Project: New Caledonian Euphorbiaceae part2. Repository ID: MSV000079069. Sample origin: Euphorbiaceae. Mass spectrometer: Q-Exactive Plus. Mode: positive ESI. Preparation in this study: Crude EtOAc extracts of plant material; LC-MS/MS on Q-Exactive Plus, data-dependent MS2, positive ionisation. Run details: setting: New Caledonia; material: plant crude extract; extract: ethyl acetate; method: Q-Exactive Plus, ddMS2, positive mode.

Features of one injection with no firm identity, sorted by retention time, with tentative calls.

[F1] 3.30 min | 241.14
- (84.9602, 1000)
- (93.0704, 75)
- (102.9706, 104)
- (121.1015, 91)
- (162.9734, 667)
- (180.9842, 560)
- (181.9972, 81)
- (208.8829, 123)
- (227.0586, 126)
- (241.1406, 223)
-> Likely inorganic or metal-containing ion.

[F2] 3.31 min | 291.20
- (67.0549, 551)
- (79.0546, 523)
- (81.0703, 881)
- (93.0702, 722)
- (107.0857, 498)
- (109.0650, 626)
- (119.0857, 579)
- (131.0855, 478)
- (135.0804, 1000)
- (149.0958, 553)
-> By mass alone: 81.0703 C6H9+, 79.0546 C6H7+, 67.0549 C5H7+. No formula scored well. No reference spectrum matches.

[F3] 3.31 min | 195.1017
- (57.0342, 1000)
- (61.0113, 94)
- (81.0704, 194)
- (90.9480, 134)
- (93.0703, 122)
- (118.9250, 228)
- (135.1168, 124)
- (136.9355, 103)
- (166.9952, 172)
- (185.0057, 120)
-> By mass alone: 135.1168 C10H15+, 93.0703 C7H9+, 81.0704 C6H9+, 57.0342 C3H5O+. No formula scored well. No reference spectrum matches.

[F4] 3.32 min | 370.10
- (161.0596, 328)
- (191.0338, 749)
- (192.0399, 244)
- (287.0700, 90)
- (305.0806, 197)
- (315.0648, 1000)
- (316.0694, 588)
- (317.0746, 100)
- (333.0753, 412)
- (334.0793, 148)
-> Likely formula C20H16O7 ([M+H]+, ion C20H17O7+). The selected precursor is its M+1 isotope peak.

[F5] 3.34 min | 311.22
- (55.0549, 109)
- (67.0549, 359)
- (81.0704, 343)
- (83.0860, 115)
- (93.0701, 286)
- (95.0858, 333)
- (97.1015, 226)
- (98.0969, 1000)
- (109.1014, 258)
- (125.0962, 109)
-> By mass alone: 109.1014 C8H13+, 98.0969 C6H12N+, 97.1015 C7H13+, 95.0858 C7H11+, 93.0701 C7H9+, 83.0860 C6H11+, 81.0704 C6H9+, 67.0549 C5H7+, 55.0549 C4H7+. No formula scored well. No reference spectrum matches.

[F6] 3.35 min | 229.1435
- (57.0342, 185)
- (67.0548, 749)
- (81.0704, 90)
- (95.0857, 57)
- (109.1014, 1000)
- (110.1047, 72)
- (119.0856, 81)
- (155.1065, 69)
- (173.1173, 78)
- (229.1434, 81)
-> By mass alone: 109.1014 C8H13+, 95.0857 C7H11+, 81.0704 C6H9+, 67.0548 C5H7+, 57.0342 C3H5O+. No formula scored well. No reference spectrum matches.

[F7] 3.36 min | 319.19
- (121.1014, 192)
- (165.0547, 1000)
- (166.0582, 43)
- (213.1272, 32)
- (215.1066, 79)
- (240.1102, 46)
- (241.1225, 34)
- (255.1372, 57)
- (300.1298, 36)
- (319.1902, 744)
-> No formula scored well. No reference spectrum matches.

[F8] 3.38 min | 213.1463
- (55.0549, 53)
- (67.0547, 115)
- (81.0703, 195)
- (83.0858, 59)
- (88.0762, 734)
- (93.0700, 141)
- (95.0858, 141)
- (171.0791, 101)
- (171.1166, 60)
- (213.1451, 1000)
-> No formula scored well. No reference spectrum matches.

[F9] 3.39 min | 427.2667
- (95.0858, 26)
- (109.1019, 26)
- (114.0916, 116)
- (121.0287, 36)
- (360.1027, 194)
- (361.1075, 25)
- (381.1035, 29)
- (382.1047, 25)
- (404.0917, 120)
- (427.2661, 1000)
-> By mass alone: 109.1019 C8H13+, 95.0858 C7H11+. No formula scored well. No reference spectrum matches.

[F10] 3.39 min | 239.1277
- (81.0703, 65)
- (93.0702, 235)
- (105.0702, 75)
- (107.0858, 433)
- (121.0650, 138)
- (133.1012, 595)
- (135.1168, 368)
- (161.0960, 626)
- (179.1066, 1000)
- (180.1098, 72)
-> By mass alone: 135.1168 C10H15+, 133.1012 C10H13+, 107.0858 C8H11+, 105.0702 C8H9+, 93.0702 C7H9+, 81.0703 C6H9+. No formula scored well. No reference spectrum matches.

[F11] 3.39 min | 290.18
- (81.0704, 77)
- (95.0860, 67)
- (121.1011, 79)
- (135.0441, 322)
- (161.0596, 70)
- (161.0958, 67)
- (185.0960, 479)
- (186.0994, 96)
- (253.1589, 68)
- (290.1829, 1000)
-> By mass alone: 95.0860 C7H11+, 81.0704 C6H9+. No formula scored well. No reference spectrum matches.

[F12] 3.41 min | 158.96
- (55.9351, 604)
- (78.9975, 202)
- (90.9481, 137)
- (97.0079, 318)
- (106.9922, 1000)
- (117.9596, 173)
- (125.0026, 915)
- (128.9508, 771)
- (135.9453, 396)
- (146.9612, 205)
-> Likely inorganic or metal-containing ion.

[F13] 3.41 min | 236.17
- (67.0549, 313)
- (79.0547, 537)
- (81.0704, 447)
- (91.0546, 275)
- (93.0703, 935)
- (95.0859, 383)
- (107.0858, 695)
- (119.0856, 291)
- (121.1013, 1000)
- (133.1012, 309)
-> No formula scored well. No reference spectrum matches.

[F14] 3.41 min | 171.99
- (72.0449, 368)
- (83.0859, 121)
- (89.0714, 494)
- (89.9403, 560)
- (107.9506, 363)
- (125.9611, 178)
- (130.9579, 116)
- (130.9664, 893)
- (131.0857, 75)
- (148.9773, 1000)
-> Likely inorganic or metal-containing ion.

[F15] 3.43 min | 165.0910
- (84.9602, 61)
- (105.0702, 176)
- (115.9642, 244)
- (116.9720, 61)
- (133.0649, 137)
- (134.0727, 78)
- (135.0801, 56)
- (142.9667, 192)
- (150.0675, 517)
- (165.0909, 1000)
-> By mass alone: 105.0702 C8H9+. No formula scored well. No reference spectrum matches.
